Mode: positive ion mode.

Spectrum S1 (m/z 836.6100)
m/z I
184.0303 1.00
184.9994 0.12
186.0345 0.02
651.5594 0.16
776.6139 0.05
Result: Tentative composition C44H86NO13+. A better scan would help confirm this. Retention time: 55.9 min.
Annotated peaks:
651.5594 C43H73NO3+•

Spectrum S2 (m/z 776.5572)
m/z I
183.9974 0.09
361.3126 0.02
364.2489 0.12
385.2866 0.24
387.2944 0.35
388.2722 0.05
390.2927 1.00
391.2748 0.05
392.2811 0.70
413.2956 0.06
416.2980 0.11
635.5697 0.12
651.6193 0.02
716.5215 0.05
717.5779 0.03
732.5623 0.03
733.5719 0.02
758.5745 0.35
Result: Tentative composition C45H79NO7P+. Class: Glycerophospholipids. Retention time: 56.3 min.
Annotated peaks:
364.2489 C21H34NO4+
385.2866 C22H42O3P+
392.2811 C23H38NO4+

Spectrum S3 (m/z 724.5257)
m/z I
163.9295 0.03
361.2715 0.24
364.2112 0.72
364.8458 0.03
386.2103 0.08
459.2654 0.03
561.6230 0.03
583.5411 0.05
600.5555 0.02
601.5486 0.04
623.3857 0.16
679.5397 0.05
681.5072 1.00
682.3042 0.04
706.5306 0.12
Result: Tentative composition C41H75NO7P+. Retention time: 57.1 min.

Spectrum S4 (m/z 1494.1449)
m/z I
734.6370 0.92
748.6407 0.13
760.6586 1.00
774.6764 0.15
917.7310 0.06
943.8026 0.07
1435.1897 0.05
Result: Tentative composition C80H164N2NaO16P2+. This ion alone may not settle the call. Much of the strong signal is not assigned to this ion. Retention time: 55.8 min.

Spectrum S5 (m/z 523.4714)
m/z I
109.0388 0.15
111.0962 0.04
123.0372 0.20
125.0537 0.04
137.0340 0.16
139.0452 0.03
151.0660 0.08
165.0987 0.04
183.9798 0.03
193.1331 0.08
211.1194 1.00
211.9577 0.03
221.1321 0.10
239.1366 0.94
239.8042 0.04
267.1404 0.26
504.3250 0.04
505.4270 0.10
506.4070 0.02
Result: The ion is C33H63O4+. A better scan would help confirm this. Retention time: 57.0 min.

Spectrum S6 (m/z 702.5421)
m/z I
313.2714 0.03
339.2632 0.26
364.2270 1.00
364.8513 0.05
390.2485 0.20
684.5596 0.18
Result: Tentative composition C39H77NO7P+. A better scan would help confirm this. Retention time: 57.0 min.

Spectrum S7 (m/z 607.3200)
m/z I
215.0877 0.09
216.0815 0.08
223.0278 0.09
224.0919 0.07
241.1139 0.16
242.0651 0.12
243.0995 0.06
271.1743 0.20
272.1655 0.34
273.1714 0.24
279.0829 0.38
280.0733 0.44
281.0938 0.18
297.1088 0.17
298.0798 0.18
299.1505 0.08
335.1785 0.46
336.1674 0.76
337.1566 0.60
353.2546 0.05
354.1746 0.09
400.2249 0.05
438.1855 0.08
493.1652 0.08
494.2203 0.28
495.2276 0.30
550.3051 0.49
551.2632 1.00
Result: Tentative composition C33H51O6P2+. The selected precursor is its M+2 isotope peak. Retention time: 56.1 min.

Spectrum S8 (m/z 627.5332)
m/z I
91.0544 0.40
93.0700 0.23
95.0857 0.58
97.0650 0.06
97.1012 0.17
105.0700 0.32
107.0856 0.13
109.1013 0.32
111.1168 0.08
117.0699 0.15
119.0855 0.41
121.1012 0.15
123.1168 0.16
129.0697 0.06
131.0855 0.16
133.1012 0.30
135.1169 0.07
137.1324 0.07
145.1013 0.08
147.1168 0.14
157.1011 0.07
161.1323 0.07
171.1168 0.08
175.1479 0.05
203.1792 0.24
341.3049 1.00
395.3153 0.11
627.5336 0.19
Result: Tentative composition C41H71O4+. Retention time: 55.8 min.
Annotated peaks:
91.0544 C7H7+
93.0700 C7H9+
95.0857 C7H11+
97.0650 C6H9O+
97.1012 C7H13+
105.0700 C8H9+
107.0856 C8H11+
109.1013 C8H13+
111.1168 C8H15+
117.0699 C9H9+
119.0855 C9H11+
121.1012 C9H13+
123.1168 C9H15+
129.0697 C10H9+
131.0855 C10H11+
133.1012 C10H13+
135.1169 C10H15+
137.1324 C10H17+
145.1013 C11H13+
147.1168 C11H15+
157.1011 C12H13+
161.1323 C12H17+
171.1168 C13H15+
175.1479 C13H19+
203.1792 C15H23+
341.3049 C21H41O3+
395.3153 C24H43O4+
627.5336 precursor

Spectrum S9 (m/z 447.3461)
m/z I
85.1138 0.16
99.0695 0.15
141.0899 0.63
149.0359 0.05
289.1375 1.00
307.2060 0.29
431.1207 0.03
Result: Tentative composition C28H47O4+. A better scan would help confirm this. Much of the strong signal is not assigned to this ion. Retention time: 57.2 min.

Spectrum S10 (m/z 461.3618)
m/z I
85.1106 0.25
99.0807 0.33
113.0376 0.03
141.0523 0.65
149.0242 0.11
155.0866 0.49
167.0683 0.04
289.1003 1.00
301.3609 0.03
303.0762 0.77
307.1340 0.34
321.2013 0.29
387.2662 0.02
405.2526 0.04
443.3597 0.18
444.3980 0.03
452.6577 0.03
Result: The ion is C29H49O4+. A better scan would help confirm this. Much of the strong signal is not assigned to this ion. Retention time: 56.6 min.

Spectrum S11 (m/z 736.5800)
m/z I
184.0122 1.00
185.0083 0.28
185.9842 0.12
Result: Tentative composition C40H83NO8P+. Class: Glycerophospholipids. A better scan would help confirm this. Retention time: 55.9 min.

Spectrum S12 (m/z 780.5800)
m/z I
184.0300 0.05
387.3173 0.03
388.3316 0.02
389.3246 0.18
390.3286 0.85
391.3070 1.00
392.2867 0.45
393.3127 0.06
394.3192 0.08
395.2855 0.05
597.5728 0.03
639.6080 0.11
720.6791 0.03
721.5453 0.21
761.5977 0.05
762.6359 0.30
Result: Tentative composition C45H81NO7P+. The selected precursor is its M+2 isotope peak. Retention time: 57.0 min.

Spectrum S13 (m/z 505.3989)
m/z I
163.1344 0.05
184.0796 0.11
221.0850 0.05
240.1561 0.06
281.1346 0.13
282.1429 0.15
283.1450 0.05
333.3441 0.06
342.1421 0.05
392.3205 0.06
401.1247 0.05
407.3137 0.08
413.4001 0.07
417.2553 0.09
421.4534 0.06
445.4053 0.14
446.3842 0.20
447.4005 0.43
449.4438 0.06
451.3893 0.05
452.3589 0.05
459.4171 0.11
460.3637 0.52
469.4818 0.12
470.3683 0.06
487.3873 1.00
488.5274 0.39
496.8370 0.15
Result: Tentative composition C30H53N2O4+. Retention time: 56.5 min.

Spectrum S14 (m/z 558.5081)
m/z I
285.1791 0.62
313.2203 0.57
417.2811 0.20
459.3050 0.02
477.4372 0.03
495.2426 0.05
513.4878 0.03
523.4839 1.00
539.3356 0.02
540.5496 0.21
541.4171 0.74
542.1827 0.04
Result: Tentative composition C33H68NO5+. A better scan would help confirm this. Much of the strong signal is not assigned to this ion. Retention time: 57.0 min.

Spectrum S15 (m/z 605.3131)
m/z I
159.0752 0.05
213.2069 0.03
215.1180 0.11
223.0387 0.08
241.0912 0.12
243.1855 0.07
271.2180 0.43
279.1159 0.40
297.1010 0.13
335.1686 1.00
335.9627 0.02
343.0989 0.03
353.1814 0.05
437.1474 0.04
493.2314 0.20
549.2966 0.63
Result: [M+H]+ of C33H50O6P2, probably Bis (2,4-di-tert-butylphenyl) pentaerythritol diphosphite, CC(C)(C)c1ccc(OP2OCC3(CO2)COP(Oc2ccc(C(C)(C)C)cc2C(C)(C)C)OC3)c(C(C)(C)C)c1. Class: Benzene and substituted derivatives. A better scan would help confirm this. Retention time: 56.0 min.
Possible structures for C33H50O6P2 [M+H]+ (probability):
Bis (2,4-di-tert-butylphenyl) pentaerythritol diphosphite, CC(C)(C)c1ccc(OP2OCC3(CO2)COP(Oc2ccc(C(C)(C)C)cc2C(C)(C)C)OC3)c(C(C)(C)C)c1, p=0.73
none of these, p=0.27
Annotated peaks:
279.1159 C22H15+
297.1010 C11H23O5P2+

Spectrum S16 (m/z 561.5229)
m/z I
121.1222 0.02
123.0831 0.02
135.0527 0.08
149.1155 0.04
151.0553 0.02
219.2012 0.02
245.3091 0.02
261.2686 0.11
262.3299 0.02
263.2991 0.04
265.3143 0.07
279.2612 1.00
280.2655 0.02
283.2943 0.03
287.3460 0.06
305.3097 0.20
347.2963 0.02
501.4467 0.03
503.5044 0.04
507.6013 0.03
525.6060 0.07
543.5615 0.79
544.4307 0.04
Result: Tentative composition C37H69O3+. A better scan would help confirm this. Much of the strong signal is not assigned to this ion. Retention time: 57.1 min.

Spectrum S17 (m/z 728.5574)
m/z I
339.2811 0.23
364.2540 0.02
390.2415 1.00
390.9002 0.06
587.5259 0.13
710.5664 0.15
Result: Ion C41H79NO7P+, likely [M+H]+ of C41H78NO7P; structure open. Class: Glycerophospholipids. A better scan would help confirm this. Retention time: 57.2 min.

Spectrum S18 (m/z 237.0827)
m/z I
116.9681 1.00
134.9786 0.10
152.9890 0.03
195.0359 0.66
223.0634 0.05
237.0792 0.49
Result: Likely calcium adduct ion: CaC8H21O3S+. Retention time: 56.5 min.

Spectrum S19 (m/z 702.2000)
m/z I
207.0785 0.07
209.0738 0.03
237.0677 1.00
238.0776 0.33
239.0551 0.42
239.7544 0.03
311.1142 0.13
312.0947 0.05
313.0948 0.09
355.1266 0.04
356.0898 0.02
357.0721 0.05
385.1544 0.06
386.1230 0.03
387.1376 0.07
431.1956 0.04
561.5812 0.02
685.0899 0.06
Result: Ranked ion formulas (unconfirmed): C31H37NNaO16+, score 0.31. Retention time: 56.0 min.

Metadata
Species: Mus musculus
Mass spectrometer: LTQ Orbitrap Velos
Method: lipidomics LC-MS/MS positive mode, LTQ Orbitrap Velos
Material: lung
Time: 2 days
Data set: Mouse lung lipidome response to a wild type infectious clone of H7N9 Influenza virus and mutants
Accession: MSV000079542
